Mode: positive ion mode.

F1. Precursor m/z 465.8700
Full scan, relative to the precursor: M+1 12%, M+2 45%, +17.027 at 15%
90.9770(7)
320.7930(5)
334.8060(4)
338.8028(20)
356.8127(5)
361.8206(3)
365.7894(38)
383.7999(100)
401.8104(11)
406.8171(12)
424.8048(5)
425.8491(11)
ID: Likely inorganic or metal-containing ion. RT 21.7 min. Collision energy 25.

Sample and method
Species: Homo sapiens
MS platform: ABI Sciex 6600 TripleTOF
Sample: strain: PLC/PRF/5 (PLC) hepatocellular carcinoma cell line; material: Cultured cells; genotype: circLARP2 knockout; chromatography: HILIC; ACQUITY UPLC BEH Amide (100 x 2.1mm,1.7um)
Title: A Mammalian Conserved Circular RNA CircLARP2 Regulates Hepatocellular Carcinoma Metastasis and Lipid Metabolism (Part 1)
